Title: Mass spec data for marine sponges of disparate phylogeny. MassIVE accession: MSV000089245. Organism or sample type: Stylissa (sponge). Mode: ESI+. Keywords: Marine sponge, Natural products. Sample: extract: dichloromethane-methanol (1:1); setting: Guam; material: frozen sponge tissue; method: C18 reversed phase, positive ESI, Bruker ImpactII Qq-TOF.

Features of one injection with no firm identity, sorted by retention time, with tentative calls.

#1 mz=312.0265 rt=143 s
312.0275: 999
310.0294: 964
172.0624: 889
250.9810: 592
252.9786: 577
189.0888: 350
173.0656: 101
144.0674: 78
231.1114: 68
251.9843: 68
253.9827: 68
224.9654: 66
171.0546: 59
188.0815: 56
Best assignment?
Likely formula C11H12BrN5O ([M+H]+, ion C11H13BrN5O+). The selected precursor is its M+2 isotope peak.

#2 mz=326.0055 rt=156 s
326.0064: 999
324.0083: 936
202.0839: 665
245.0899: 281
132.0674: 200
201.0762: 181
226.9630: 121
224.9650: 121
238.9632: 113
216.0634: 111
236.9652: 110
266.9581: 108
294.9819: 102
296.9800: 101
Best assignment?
Best ion formula, uncertain: C11H11BrN5O2+. The selected precursor is its M+2 isotope peak.

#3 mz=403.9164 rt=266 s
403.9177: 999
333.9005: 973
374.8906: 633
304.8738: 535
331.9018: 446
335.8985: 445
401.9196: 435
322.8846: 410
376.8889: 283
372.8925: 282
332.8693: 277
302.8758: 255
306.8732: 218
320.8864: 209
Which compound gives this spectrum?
Likely inorganic or metal-containing ion.

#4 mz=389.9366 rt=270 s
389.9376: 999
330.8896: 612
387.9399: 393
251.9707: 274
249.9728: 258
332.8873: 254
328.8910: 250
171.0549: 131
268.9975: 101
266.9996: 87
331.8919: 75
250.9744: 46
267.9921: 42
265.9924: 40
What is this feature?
Likely inorganic or metal-containing ion.

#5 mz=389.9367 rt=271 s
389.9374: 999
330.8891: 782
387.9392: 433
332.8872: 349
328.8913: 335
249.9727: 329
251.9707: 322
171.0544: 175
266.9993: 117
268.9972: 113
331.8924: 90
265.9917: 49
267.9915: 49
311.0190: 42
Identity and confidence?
Likely inorganic or metal-containing ion.

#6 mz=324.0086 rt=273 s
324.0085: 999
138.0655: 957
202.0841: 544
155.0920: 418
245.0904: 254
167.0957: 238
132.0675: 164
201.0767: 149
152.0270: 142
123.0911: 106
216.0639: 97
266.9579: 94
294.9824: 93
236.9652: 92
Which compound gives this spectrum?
Likely formula C11H10BrN5O2 ([M+H]+, ion C11H11BrN5O2+). This scan alone may not settle the call.
Peak formulas, by exact mass: 132.0675: C8H8N2+• | 138.0655: C6H8N3O+ | 201.0767: C10H9N4O+ | 202.0841: C10H10N4O+• | 216.0639: C10H8N4O2+• | 236.9652: C9H6BrN2O+ | 245.0904: C11H11N5O2+• | 294.9824: C10H8BrN4O2+ | 324.0085: precursor

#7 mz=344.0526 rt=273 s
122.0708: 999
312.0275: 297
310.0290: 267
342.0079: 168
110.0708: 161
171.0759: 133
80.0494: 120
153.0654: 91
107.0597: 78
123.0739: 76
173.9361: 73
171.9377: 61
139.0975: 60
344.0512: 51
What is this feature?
Neutral losses: CH4O to 312.0275. Small ions: 107.0597 C6H7N2+, 80.0494 C5H6N+. Formula: undetermined. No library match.

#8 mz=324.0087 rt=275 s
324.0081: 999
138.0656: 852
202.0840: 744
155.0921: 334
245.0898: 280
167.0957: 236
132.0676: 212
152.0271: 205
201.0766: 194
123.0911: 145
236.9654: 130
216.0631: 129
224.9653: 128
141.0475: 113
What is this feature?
Likely formula C11H10BrN5O2 ([M+H]+, ion C11H11BrN5O2+). This scan alone may not settle the call.
Peak formulas, by exact mass: 132.0676: C8H8N2+• | 138.0656: C6H8N3O+ | 201.0766: C10H9N4O+ | 202.0840: C10H10N4O+• | 216.0631: C10H8N4O2+• | 224.9653: C8H6BrN2O+ | 236.9654: C9H6BrN2O+ | 245.0898: C11H11N5O2+• | 324.0081: precursor

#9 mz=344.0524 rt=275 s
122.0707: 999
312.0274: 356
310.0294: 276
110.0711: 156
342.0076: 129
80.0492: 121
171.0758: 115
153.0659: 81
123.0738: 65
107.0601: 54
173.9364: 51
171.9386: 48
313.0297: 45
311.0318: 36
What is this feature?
Neutral losses: CH4O to 312.0274. Small ions: 107.0601 C6H7N2+, 80.0492 C5H6N+. Formula: undetermined. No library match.

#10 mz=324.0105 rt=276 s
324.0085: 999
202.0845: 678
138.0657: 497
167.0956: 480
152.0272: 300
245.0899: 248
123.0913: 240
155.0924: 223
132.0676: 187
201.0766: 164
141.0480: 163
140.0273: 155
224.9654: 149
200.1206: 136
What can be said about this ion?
Likely formula C11H10BrN5O2 ([M+H]+, ion C11H11BrN5O2+). This scan alone may not settle the call.
Peak formulas, by exact mass: 132.0676: C8H8N2+• | 138.0657: C6H8N3O+ | 201.0766: C10H9N4O+ | 202.0845: C10H10N4O+• | 224.9654: C8H6BrN2O+ | 245.0899: C11H11N5O2+• | 324.0085: precursor

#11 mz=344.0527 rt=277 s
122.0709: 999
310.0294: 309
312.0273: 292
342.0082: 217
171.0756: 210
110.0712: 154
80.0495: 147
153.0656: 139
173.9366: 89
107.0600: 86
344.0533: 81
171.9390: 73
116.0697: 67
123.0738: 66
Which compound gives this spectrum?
Neutral losses: CH4O to 312.0273. Small ions: 116.0697 C5H10NO2+, 107.0600 C6H7N2+, 80.0495 C5H6N+. Formula: undetermined. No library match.

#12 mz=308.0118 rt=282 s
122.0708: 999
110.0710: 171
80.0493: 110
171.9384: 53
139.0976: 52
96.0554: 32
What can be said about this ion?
Likely formula C11H10BrN5O ([M+H]+, ion C11H11BrN5O+).
Peak formulas, by exact mass: 80.0493: C5H6N+ | 110.0710: C5H8N3+ | 122.0708: C6H8N3+ | 171.9384: C5H3BrNO+

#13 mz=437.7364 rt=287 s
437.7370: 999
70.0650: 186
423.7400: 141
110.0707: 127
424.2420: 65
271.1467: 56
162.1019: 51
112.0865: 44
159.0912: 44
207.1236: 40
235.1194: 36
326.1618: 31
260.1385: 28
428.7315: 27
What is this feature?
Small ions: 159.0912 C10H11N2+, 70.0650 C4H8N+. Possible markers: 159.0912 (tryptophan immonium), 70.0650 (proline immonium). Formula: undetermined. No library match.

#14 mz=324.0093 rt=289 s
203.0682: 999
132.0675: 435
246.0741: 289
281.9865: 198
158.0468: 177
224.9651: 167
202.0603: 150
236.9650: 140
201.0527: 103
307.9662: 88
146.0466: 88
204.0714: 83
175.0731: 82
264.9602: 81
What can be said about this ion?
Likely formula C11H10BrN5O2 ([M+H]+, ion C11H11BrN5O2+). This scan alone may not settle the call.
Peak formulas, by exact mass: 132.0675: C8H8N2+• | 146.0466: C6H4N5+ | 158.0468: C7H4N5+ | 201.0527: C10H7N3O2+• | 202.0603: C10H8N3O2+ | 203.0682: C10H9N3O2+• | 224.9651: C8H6BrN2O+ | 236.9650: C9H6BrN2O+ | 264.9602: C10H6BrN2O2+ | 281.9865: C10H9BrN3O2+

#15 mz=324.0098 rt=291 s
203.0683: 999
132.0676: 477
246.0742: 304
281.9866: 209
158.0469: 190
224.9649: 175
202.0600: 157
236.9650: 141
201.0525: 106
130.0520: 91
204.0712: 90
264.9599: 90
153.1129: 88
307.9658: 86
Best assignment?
Likely formula C11H10BrN5O2 ([M+H]+, ion C11H11BrN5O2+). This scan alone may not settle the call.
Peak formulas, by exact mass: 132.0676: C8H8N2+• | 201.0525: C10H7N3O2+• | 202.0600: C10H8N3O2+ | 203.0683: C10H9N3O2+• | 224.9649: C8H6BrN2O+ | 236.9650: C9H6BrN2O+ | 264.9599: C10H6BrN2O2+ | 281.9866: C10H9BrN3O2+

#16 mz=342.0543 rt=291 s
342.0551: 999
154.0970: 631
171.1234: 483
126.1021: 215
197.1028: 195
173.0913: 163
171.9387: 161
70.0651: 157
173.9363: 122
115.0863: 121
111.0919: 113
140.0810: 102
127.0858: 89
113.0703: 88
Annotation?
Likely formula C12H16BrN5O2 ([M+H]+, ion C12H17BrN5O2+).
Chance of each structure for C12H16BrN5O2 [M+H]+: CN1C(=N)NC(=O)C1CCCNC(=O)c1cc(Br)c[nH]1 (in silico): 0.16 | none of these: 0.84
Peak formulas, by exact mass: 70.0651: C4H8N+ | 111.0919: C6H11N2+ | 113.0703: C5H9N2O+ | 115.0863: C5H11N2O+ | 126.1021: C6H12N3+ | 127.0858: C6H11N2O+ | 140.0810: C6H10N3O+ | 154.0970: C7H12N3O+ | 171.1234: C7H15N4O+ | 171.9387: C5H3BrNO+ | 197.1028: C8H13N4O2+ | 342.0551: precursor

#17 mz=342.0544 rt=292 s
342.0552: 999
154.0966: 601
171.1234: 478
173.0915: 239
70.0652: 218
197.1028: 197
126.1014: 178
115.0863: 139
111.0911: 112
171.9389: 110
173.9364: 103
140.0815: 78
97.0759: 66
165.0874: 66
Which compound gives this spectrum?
Likely formula C12H16BrN5O2 ([M+H]+, ion C12H17BrN5O2+).
Chance of each structure for C12H16BrN5O2 [M+H]+: CN1C(=N)NC(=O)C1CCCNC(=O)c1cc(Br)c[nH]1 (in silico): 0.16 | none of these: 0.84
Peak formulas, by exact mass: 70.0652: C4H8N+ | 97.0759: C5H9N2+ | 111.0911: C6H11N2+ | 115.0863: C5H11N2O+ | 126.1014: C6H12N3+ | 140.0815: C6H10N3O+ | 154.0966: C7H12N3O+ | 171.1234: C7H15N4O+ | 171.9389: C5H3BrNO+ | 197.1028: C8H13N4O2+ | 342.0552: precursor

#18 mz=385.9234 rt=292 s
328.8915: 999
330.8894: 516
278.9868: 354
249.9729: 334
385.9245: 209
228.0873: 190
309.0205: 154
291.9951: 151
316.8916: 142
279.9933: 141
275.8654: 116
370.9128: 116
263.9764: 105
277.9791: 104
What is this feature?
Likely formula C11H9Br2N5O ([M+H]+, ion C11H10Br2N5O+).
Peak formulas, by exact mass: 249.9729: C8H5BrN5+ | 263.9764: C10H7BrN3O+ | 275.8654: C7H4Br2NO+ | 277.9791: C10H7BrN4O+• | 278.9868: C10H8BrN4O+ | 279.9933: C10H9BrN4O+• | 291.9951: C11H9BrN4O+• | 316.8916: C9H7Br2N2O+ | 328.8915: C10H7Br2N2O+ | 385.9245: precursor

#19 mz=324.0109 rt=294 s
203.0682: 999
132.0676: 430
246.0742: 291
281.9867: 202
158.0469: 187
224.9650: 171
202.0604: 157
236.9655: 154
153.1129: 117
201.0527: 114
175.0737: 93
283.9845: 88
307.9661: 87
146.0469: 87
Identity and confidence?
Likely formula C11H10BrN5O2 ([M+H]+, ion C11H11BrN5O2+). This scan alone may not settle the call.
Peak formulas, by exact mass: 132.0676: C8H8N2+• | 201.0527: C10H7N3O2+• | 202.0604: C10H8N3O2+ | 203.0682: C10H9N3O2+• | 224.9650: C8H6BrN2O+ | 236.9655: C9H6BrN2O+ | 281.9867: C10H9BrN3O2+

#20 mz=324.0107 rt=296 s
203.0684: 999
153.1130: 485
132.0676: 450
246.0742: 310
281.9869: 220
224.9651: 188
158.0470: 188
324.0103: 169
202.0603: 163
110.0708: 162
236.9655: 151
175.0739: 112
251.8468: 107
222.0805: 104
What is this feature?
Likely formula C11H10BrN5O2 ([M+H]+, ion C11H11BrN5O2+). This scan alone may not settle the call.
Peak formulas, by exact mass: 110.0708: C5H8N3+ | 132.0676: C8H8N2+• | 202.0603: C10H8N3O2+ | 203.0684: C10H9N3O2+• | 224.9651: C8H6BrN2O+ | 236.9655: C9H6BrN2O+ | 281.9869: C10H9BrN3O2+ | 324.0103: precursor

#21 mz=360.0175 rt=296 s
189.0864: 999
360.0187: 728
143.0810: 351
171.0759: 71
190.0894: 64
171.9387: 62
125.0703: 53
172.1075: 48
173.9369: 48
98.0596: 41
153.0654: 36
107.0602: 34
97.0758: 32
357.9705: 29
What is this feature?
[M+H]+ of C12H14BrN3O5; a weak lead is CC1(COC(=O)c2cc(Br)c[nH]2)NC=NC(C(=O)O)C1O or something close to it. Class: Carboxylic acids and derivatives.
Chance of each structure for C12H14BrN3O5 [M+H]+: CC1(COC(=O)c2cc(Br)c[nH]2)NC=NC(C(=O)O)C1O: 0.36 | O=C(OCC1(CO)CC(C(=O)O)N=CN1)c1cc(Br)c[nH]1 (in silico): 0.04 | none of these: 0.60
Peak formulas, by exact mass: 98.0596: C5H8NO+ | 125.0703: C6H9N2O+ | 143.0810: C6H11N2O2+ | 171.0759: C7H11N2O3+ | 171.9387: C5H3BrNO+ | 189.0864: C7H13N2O4+ | 360.0187: precursor

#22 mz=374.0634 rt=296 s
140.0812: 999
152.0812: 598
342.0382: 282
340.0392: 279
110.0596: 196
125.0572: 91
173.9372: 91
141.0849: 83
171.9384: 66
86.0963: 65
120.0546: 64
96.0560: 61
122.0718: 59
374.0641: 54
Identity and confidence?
Best ion formula, uncertain: C13H19BrN5O3+. The selected precursor is its M+2 isotope peak.

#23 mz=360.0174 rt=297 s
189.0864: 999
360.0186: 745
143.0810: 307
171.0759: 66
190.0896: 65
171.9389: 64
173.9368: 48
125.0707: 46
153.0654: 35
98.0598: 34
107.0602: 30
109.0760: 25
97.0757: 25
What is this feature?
[M+H]+ of C12H14BrN3O5; a weak lead is CC1(COC(=O)c2cc(Br)c[nH]2)NC=NC(C(=O)O)C1O or something close to it. Class: Carboxylic acids and derivatives.
Chance of each structure for C12H14BrN3O5 [M+H]+: CC1(COC(=O)c2cc(Br)c[nH]2)NC=NC(C(=O)O)C1O: 0.36 | O=C(OCC1(CO)CC(C(=O)O)N=CN1)c1cc(Br)c[nH]1 (in silico): 0.04 | none of these: 0.60
Peak formulas, by exact mass: 125.0707: C6H9N2O+ | 143.0810: C6H11N2O2+ | 171.0759: C7H11N2O3+ | 171.9389: C5H3BrNO+ | 189.0864: C7H13N2O4+ | 360.0186: precursor

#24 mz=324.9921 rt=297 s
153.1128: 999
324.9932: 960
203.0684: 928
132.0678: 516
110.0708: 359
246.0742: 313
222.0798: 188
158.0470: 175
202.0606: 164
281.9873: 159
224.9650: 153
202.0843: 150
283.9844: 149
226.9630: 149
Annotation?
Likely formula C11H9BrN4O3 ([M+H]+, ion C11H10BrN4O3+). This scan alone may not settle the call.
Chance of each structure for C11H9BrN4O3 [M+H]+: O=C1NC(=O)C(=C2CCNC(=O)c3[nH]cc(Br)c32)N1: 0.09 | O=C1N=C(C2CCNC(=O)c3[nH]c(Br)cc32)C(=O)N1 (in silico): 0.04 | none of these: 0.87
Peak formulas, by exact mass: 110.0708: C5H8N3+ | 132.0678: C8H8N2+• | 158.0470: C9H6N2O+• | 202.0606: C10H8N3O2+ | 202.0843: C10H10N4O+• | 203.0684: C10H9N3O2+• | 224.9650: C8H6BrN2O+ | 246.0742: C11H10N4O3+• | 281.9873: C10H9BrN3O2+ | 324.9932: precursor

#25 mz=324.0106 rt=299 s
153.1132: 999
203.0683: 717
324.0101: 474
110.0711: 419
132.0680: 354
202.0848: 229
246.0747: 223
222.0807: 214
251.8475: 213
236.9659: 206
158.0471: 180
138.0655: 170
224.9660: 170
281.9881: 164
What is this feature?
Likely formula C11H10BrN5O2 ([M+H]+, ion C11H11BrN5O2+). This scan alone may not settle the call.
Peak formulas, by exact mass: 110.0711: C5H8N3+ | 132.0680: C8H8N2+• | 138.0655: C6H8N3O+ | 202.0848: C10H10N4O+• | 203.0683: C10H9N3O2+• | 224.9660: C8H6BrN2O+ | 236.9659: C9H6BrN2O+ | 281.9881: C10H9BrN3O2+ | 324.0101: precursor

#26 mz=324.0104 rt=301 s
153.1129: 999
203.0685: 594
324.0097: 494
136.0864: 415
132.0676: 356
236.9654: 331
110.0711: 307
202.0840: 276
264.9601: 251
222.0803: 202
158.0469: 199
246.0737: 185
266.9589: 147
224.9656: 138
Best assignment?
Likely formula C11H10BrN5O2 ([M+H]+, ion C11H11BrN5O2+). This scan alone may not settle the call.
Peak formulas, by exact mass: 110.0711: C5H8N3+ | 132.0676: C8H8N2+• | 136.0864: C7H10N3+ | 202.0840: C10H10N4O+• | 203.0685: C10H9N3O2+• | 224.9656: C8H6BrN2O+ | 236.9654: C9H6BrN2O+ | 264.9601: C10H6BrN2O2+ | 324.0097: precursor

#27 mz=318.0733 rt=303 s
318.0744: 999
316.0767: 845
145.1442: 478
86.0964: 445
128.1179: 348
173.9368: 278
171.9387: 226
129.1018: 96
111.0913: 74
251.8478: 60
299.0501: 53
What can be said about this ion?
Small ions: 111.0913 C6H11N2+, 86.0964 C5H12N+. Possible markers: 86.0964 (leucine or isoleucine immonium). Formula: undetermined. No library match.

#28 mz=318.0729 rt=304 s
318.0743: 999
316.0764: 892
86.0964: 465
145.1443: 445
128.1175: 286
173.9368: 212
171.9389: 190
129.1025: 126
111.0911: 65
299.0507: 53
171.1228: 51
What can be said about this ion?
Small ions: 111.0911 C6H11N2+, 86.0964 C5H12N+. Possible markers: 86.0964 (leucine or isoleucine immonium). Formula: undetermined. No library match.

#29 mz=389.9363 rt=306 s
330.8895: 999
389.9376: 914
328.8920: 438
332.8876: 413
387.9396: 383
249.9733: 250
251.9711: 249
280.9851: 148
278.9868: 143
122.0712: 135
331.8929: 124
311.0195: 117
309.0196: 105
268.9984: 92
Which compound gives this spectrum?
Likely inorganic or metal-containing ion. This scan alone may not settle the call.
